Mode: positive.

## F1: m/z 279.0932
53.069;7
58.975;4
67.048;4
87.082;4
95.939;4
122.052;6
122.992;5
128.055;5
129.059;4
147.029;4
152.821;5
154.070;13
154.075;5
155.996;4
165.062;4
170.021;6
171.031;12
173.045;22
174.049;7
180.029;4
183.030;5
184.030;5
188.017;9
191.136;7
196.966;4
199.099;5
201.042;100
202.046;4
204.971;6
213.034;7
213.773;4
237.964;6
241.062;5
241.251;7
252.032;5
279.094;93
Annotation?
Ion formula C18H16OP+; adduct and structure open. Some main peaks are unassigned, so the spectrum may be mixed. tR 12.6 min. Collision energy 15.

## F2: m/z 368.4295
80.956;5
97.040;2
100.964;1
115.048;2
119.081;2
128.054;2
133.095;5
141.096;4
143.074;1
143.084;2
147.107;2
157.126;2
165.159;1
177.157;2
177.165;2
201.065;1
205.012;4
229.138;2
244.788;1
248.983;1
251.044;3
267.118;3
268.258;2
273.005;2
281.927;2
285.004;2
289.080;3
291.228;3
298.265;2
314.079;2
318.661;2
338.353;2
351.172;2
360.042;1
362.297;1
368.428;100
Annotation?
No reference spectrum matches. No formula scored well. tR 12.6 min. Collision energy 15.

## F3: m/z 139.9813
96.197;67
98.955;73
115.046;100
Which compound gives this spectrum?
Reads as inorganic or metal-containing ion. A better scan would help confirm this. tR 12.9 min. Collision energy 15.

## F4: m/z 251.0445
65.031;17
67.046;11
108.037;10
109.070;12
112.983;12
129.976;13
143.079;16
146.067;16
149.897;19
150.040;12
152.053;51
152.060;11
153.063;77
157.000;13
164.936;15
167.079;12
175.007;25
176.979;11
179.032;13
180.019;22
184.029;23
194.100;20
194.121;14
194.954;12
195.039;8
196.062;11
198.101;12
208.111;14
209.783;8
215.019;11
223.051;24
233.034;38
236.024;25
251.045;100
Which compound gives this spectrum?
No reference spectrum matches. No formula scored well. Neutral losses: H2O to 233.034, CO to 223.051. tR 13.0 min. Collision energy 15.

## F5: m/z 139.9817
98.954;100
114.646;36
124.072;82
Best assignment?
Reads as inorganic or metal-containing ion. A better scan would help confirm this. tR 12.9 min. Collision energy 15.

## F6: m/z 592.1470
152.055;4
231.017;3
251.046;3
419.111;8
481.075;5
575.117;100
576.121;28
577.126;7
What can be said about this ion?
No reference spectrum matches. Formula candidates: C27H30NO12S+, score 0.48; C30H26NO12+, score 0.24. Neutral losses: NH3 to 575.117. tR 12.4 min. Collision energy 15.

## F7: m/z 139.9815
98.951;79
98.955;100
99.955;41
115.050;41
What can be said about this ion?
Reads as inorganic or metal-containing ion. A better scan would help confirm this. tR 12.8 min. Collision energy 15.

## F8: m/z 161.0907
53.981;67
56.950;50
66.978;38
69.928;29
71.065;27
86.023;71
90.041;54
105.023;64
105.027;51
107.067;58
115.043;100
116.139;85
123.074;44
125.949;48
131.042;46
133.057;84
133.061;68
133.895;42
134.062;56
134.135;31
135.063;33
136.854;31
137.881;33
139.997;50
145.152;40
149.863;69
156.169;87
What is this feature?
Ion formula probably C6H13N2O3+. A better scan would help confirm this. Some main peaks are unassigned, so the spectrum may be mixed. tR 11.7 min. Collision energy 15.

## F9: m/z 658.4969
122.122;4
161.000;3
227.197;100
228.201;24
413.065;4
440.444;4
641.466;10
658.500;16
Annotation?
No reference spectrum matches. Formula candidates: C33H73NO9P+, score 0.30. Neutral losses: NH3 to 641.466. tR 12.3 min. Collision energy 15.

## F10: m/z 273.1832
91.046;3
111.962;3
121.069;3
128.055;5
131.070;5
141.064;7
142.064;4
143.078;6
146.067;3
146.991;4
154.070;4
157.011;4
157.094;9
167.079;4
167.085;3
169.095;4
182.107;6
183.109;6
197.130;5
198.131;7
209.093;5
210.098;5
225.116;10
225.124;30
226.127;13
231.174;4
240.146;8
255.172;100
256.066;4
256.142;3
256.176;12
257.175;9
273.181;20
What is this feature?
Tentatively Galaxolidone, CC1COC(=O)c2cc3c(cc21)C(C)(C)C(C)C3(C)C or a related isomer (C18H24O2, [M+H]+). tR 12.2 min. Collision energy 15.
Fragment ions: 273.181 = C18H25O2+ precursor; 255.172 = C18H23O+ (loss of H2O); 231.174 = C16H23O+ (loss of C2H2O); 197.130 = C15H17+ (loss of C3H8O2)
Possible structures for C18H24O2 [M+H]+ (probability): 43% Galaxolidone, CC1COC(=O)c2cc3c(cc21)C(C)(C)C(C)C3(C)C; 57% other

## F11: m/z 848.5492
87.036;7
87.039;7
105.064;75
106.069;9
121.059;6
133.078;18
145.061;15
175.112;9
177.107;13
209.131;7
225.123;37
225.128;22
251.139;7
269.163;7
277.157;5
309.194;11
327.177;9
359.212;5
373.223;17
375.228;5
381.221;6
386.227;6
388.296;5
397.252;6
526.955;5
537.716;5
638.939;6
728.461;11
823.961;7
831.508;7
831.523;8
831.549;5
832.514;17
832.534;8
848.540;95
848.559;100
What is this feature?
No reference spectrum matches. No formula scored well. Neutral losses: NH3 to 831.523. tR 11.9 min. Collision energy 15.

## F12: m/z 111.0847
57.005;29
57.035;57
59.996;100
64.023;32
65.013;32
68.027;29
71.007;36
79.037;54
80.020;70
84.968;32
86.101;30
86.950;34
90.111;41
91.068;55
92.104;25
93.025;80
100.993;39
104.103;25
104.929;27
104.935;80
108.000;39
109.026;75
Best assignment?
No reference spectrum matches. No formula scored well. tR 13.0 min. Collision energy 15.

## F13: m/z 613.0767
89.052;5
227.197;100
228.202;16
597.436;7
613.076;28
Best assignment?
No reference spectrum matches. Formula candidates: C14H31O22P2+, score 0.14. tR 12.4 min. Collision energy 15.

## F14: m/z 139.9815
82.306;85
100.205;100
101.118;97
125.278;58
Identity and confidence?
Reads as inorganic or metal-containing ion. A better scan would help confirm this. tR 12.7 min. Collision energy 15.

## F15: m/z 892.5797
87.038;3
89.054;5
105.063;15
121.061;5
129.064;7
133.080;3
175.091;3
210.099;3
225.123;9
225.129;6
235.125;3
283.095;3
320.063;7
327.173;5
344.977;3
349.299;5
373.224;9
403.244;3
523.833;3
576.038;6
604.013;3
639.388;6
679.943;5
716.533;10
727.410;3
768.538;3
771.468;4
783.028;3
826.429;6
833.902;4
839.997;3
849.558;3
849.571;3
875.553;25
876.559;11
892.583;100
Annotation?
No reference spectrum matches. No formula scored well. Neutral losses: NH3 to 875.553, HNCO to 849.571. tR 11.9 min. Collision energy 15.

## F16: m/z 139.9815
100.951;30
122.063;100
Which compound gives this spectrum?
Reads as inorganic or metal-containing ion. A better scan would help confirm this. tR 12.8 min. Collision energy 15.

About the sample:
Mass spectrometer: Waters SYNAPT G2-S
